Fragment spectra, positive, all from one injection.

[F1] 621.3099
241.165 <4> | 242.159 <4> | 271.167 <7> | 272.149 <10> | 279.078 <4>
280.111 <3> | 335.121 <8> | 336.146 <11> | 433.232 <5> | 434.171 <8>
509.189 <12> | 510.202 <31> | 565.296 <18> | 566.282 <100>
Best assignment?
The ion is C33H51O7P2+. This scan alone may not settle the call. tR 2049 s.

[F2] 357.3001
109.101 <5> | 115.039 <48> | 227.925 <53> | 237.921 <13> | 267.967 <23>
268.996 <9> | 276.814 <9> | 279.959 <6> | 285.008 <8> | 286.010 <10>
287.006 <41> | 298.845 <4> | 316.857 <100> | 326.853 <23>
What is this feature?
Tentative composition C21H41O4+. Some main peaks are unassigned, so the spectrum may be mixed. tR 2060 s.

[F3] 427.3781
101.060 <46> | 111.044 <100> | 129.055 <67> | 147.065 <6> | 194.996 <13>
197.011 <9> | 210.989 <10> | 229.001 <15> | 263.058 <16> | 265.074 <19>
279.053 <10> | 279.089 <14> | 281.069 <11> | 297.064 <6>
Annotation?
By mass alone: 129.055 C6H9O3+, 111.044 C6H7O2+, 101.060 C5H9O2+. Tentative formulas, best first: C26H51O4+, score 0.23. tR 2061 s.

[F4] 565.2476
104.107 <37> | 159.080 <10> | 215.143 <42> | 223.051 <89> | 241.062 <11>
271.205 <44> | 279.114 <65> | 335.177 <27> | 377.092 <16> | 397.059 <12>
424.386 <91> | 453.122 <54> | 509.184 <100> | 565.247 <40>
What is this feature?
Tentative composition C29H43O7P2+. tR 2065 s.
Peak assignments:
- m/z 159.080 C11H11O+
- m/z 215.143 C15H19O+
- m/z 223.051 C11H12O3P+
- m/z 241.062 C11H14O4P+
- m/z 271.205 C19H27O+
- m/z 279.114 C15H20O3P+
- m/z 335.177 C19H28O3P+
- m/z 377.092 C15H23O7P2+
- m/z 397.059 C17H19O7P2+
- m/z 453.122 C21H27O7P2+
- m/z 509.184 C25H35O7P2+
- m/z 565.247 C29H43O7P2+ (precursor)

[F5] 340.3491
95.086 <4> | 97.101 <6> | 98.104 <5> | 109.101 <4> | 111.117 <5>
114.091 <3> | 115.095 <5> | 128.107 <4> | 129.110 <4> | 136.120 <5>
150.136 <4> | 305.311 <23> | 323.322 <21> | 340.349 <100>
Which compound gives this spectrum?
Losses from the precursor: NH3 to 323.322, H2O + NH3 to 305.311. By mass alone: 128.107 C7H14NO+, 114.091 C6H12NO+, 111.117 C8H15+, 109.101 C8H13+, 97.101 C7H13+, 95.086 C7H11+. tR 2071 s.

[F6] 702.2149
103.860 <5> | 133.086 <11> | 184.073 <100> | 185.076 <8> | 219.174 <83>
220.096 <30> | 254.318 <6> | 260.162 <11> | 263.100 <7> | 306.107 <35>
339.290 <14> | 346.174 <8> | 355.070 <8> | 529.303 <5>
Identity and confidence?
Tentative formulas, best first: C35H40BrF3N3O4+, score 0.84. If right, neutral C35H39BrF3N3O4, [M+H]+. If C35H40BrF3N3O4+: main product ions: 260.162 C14H21F3N+, 220.096 C12H14NO3+, 219.174 C15H23O+, 184.073 C4H11FN3O4+. tR 2076 s.

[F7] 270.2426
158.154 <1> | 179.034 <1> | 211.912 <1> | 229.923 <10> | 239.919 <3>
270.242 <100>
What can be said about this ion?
Tentative composition C16H32NO2+. This scan alone may not settle the call. tR 2086 s.

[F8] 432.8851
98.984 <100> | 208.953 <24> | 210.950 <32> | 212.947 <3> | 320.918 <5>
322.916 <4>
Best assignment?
Reads as inorganic or metal-containing ion. tR 2088 s.

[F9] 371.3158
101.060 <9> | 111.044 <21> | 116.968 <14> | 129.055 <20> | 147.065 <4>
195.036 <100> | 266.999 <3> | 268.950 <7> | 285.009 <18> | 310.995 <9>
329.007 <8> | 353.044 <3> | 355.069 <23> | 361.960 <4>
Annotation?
The ion is C22H43O4+. Some main peaks are unassigned, so the spectrum may be mixed. tR 2099 s.

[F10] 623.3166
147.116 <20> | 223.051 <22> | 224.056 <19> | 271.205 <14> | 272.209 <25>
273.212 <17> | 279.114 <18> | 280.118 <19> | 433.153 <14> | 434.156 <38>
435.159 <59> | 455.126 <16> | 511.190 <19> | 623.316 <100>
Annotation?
Tentative composition C33H51O7P2+. What was isolated is the M+2 isotope of that ion. tR 2114 s.

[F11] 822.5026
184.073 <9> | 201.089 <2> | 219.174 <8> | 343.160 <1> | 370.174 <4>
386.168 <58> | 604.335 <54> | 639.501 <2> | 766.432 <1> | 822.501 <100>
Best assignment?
Tentative composition C48H69N3NaO7+. Class: Benzene and substituted derivatives. tR 2115 s.
Peak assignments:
- m/z 184.073 C10H11NNaO+
- m/z 219.174 C15H23O+
- m/z 370.174 C18H25N3NaO4+
- m/z 386.168 C18H25N3NaO5+
- m/z 604.335 C33H47N3NaO6+
- m/z 822.501 C48H69N3NaO7+ (precursor)
Possible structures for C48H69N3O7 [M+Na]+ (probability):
- CC(C)(C)c1cc(Cn2c(=O)n(Cc3cc(C(C)(C)C)c(O)c(C(C)(C)C)c3)c(=O)n(Cc3cc(C(C)(C)C)c(O)c(C(C)(C)CO)c3)c2=O)cc(C(C)(C)C)c1O (in silico) (6%)
- CC(C)(C)c1cc(Cn2c(=O)n(Cc3cc(C(C)(C)C)c(O)c(C(C)(C)C)c3)c(=O)n(Cc3cc(C(C)(C)C)c(O)c(C(C)(C)C)c3O)c2=O)cc(C(C)(C)C)c1O (in silico) (5%)
- CC(C)(C)c1cc(Cn2c(=O)n(Cc3cc(C(C)(C)C)c(O)c(C(C)(C)C)c3)c(=O)n(C(O)c3cc(C(C)(C)C)c(O)c(C(C)(C)C)c3)c2=O)cc(C(C)(C)C)c1O (in silico) (4%)
- something else (85%)

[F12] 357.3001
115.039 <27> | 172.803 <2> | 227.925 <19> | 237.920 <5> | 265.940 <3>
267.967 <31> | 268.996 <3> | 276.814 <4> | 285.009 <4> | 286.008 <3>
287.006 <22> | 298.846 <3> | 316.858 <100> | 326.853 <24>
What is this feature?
Tentative composition C21H41O4+. Some main peaks are unassigned, so the spectrum may be mixed. tR 2121 s.

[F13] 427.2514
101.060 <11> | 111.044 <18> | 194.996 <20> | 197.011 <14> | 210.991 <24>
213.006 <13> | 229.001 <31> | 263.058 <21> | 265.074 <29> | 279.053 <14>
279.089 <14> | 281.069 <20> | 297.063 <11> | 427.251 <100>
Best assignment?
By mass alone: 111.044 C6H7O2+, 101.060 C5H9O2+. tR 2122 s.

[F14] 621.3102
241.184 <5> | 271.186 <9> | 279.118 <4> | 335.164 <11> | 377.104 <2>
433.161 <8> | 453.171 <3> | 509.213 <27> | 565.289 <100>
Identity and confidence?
The ion is C33H51O7P2+. This scan alone may not settle the call. tR 2127 s.

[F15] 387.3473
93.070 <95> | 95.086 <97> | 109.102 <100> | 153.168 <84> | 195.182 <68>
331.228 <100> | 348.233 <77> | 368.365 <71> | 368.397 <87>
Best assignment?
Tentative composition C23H47O4+. tR 2132 s.

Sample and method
Organism or sample type: Homo sapiens
Instrument: LTQ Orbitrap Velos
Sample metadata: material: cultured lung cells, lipid extract; method: lipidomics LC-MS/MS, positive mode, C18 column, LTQ Orbitrap Velos; treatment: pandemic H1N1 influenza virus (Cal04); time: 7 h; extract: MPLEx chloroform/methanol, organic phase (lipids); strain: Calu-3
Data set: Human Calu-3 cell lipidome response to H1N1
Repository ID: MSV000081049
